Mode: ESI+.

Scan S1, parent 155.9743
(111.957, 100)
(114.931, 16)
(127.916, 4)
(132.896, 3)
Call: Likely inorganic or metal-containing ion. The spectrum may be mixed. RT = 0.1 min CE 35.

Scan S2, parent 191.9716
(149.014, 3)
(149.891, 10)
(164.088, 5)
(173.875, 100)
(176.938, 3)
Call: Likely inorganic or metal-containing ion. The spectrum may be mixed. RT = 0.1 min CE 35.

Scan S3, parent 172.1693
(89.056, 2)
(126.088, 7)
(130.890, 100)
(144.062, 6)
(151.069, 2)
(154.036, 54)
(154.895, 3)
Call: Ion formula probably C10H22NO+. Much of the strong signal is not assigned to this ion. The spectrum may be mixed. RT = 5.2 min CE 35.

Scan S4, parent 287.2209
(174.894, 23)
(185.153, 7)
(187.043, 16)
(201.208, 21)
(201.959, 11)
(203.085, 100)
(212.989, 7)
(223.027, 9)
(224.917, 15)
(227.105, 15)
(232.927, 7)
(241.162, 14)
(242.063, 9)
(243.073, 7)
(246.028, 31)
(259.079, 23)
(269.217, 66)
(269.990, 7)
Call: Ion formula probably C16H31O4+. This scan alone may not settle the call. Much of the strong signal is not assigned to this ion. RT = 5.2 min CE 35.

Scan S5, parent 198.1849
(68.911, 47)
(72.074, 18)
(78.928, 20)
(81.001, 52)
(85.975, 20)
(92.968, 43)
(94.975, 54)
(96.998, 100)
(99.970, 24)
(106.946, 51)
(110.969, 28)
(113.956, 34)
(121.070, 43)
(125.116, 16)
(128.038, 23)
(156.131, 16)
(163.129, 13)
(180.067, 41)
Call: Ion formula probably C12H24NO+. Much of the strong signal is not assigned to this ion. RT = 5.3 min CE 35.

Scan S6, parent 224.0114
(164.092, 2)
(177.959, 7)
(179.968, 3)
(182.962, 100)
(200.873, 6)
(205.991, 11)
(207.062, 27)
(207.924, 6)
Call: Likely inorganic or metal-containing ion. This scan alone may not settle the call. The spectrum may be mixed. RT = 5.3 min CE 35.

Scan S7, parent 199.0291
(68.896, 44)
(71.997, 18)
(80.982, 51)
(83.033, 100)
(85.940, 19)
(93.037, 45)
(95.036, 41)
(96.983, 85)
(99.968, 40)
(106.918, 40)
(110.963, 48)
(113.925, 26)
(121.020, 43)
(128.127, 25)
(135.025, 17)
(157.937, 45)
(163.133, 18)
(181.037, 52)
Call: No formula scored well. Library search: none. RT = 5.4 min CE 35.

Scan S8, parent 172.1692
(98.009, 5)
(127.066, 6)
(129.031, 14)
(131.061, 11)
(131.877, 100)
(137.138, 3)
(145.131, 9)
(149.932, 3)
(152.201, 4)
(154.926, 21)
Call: Ion formula probably C10H22NO+. This scan alone may not settle the call. Much of the strong signal is not assigned to this ion. RT = 5.5 min CE 35.

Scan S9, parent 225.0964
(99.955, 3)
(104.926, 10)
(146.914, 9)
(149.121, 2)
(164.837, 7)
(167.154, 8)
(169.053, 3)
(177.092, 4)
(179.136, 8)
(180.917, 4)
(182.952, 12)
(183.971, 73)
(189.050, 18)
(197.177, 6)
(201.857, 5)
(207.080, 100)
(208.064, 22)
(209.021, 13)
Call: Ion formula probably C8H17O7+. Another ion of the same compound would help confirm this. Much of the strong signal is not assigned to this ion. RT = 5.7 min CE 35.

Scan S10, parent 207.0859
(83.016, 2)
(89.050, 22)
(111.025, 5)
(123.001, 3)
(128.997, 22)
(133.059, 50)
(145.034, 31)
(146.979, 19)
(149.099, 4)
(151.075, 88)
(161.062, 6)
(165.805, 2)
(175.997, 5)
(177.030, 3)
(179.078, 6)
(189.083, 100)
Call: Ion formula C8H15O6+; adduct and structure open. This scan alone may not settle the call. Much of the strong signal is not assigned to this ion. RT = 5.7 min CE 35.

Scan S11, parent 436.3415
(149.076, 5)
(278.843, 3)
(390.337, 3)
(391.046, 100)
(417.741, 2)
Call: Ion formula probably C26H46NO4+. Much of the strong signal is not assigned to this ion. RT = 5.8 min CE 35.

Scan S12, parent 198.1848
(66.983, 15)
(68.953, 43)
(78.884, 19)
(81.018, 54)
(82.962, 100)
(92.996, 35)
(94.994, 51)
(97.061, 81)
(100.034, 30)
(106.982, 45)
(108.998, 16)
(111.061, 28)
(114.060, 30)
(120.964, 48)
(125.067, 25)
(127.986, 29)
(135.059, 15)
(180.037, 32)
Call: Ion formula probably C12H24NO+. Much of the strong signal is not assigned to this ion. RT = 5.8 min CE 35.

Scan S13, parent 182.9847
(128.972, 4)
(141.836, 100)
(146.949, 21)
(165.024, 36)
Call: Likely inorganic or metal-containing ion. This scan alone may not settle the call. The spectrum may be mixed. RT = 5.9 min CE 35.

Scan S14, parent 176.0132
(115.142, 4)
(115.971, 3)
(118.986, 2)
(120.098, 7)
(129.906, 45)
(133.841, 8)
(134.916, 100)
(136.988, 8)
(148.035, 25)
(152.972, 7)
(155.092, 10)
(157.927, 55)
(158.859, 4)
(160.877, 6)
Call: Likely inorganic or metal-containing ion. RT = 6.2 min CE 35.

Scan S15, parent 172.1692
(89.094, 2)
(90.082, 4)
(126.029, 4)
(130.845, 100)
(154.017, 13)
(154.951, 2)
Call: Ion formula probably C10H22NO+. Much of the strong signal is not assigned to this ion. RT = 6.4 min CE 35.

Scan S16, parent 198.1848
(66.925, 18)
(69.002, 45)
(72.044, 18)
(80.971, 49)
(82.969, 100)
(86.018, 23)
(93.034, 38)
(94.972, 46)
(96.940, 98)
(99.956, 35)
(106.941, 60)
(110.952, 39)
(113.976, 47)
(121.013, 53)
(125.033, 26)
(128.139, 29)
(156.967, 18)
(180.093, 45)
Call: Ion formula probably C12H24NO+. This scan alone may not settle the call. Much of the strong signal is not assigned to this ion. RT = 6.4 min CE 35.

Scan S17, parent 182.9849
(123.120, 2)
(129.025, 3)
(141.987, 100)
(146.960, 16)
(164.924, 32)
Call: Likely inorganic or metal-containing ion. The spectrum may be mixed. RT = 6.4 min CE 35.

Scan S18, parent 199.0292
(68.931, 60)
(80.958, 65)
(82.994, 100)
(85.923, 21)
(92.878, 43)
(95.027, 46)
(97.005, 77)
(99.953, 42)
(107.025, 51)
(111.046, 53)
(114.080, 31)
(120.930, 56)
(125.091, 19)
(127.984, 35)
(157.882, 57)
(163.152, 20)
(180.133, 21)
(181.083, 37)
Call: No formula scored well. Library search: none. The spectrum may be mixed. RT = 6.6 min CE 35.

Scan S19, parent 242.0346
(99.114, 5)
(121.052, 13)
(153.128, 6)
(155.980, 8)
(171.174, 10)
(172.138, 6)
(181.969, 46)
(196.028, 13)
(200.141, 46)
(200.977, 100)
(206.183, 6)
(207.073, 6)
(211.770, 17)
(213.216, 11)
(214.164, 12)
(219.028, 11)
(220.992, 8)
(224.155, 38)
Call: No formula scored well. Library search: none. The spectrum may be mixed. RT = 6.6 min CE 35.

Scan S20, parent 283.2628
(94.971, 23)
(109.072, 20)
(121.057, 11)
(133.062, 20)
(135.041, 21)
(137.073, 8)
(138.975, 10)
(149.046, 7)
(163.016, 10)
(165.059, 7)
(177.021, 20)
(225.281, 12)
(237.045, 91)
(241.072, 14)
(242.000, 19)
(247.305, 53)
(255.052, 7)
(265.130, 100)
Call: Ion formula probably C18H35O2+. Much of the strong signal is not assigned to this ion. RT = 6.7 min CE 35.

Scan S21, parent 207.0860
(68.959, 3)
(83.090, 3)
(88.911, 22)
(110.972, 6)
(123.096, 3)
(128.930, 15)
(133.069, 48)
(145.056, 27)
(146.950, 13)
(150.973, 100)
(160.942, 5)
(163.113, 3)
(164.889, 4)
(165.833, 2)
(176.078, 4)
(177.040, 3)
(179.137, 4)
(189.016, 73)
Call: Ion formula C8H15O6+; adduct and structure open. This scan alone may not settle the call. Much of the strong signal is not assigned to this ion. The spectrum may be mixed. RT = 6.9 min CE 35.

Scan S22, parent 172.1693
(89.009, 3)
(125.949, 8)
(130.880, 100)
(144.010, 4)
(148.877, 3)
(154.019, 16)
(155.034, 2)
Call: Ion formula probably C10H22NO+. This scan alone may not settle the call. Much of the strong signal is not assigned to this ion. RT = 6.9 min CE 35.

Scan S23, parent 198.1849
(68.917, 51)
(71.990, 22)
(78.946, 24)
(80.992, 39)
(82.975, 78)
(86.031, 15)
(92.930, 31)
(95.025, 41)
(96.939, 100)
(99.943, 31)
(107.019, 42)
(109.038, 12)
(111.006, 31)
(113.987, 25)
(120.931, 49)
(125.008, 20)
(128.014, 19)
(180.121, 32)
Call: Ion formula probably C12H24NO+. Much of the strong signal is not assigned to this ion. RT = 7.0 min CE 35.

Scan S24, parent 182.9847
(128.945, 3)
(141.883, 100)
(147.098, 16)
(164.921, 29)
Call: Likely inorganic or metal-containing ion. The spectrum may be mixed. RT = 7.0 min CE 35.

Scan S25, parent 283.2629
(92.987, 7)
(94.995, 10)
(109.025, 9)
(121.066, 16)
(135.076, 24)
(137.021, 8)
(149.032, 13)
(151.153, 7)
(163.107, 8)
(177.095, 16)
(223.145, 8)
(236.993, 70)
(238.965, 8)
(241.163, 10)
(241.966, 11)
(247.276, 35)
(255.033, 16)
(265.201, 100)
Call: Ion formula probably C18H35O2+. Much of the strong signal is not assigned to this ion. RT = 7.3 min CE 35.

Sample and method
Listed for the study as a whole: Petroselinum crispum, blank sample
Mass spectrometer: LTQ-FT (Thermo Fisher Scientific)
Sample: treatment: greenhouse grown, 34S labeled; organism: Petroselinum crispum; cultivar: Paramount
Dataset: LC-MS analysis of parsley
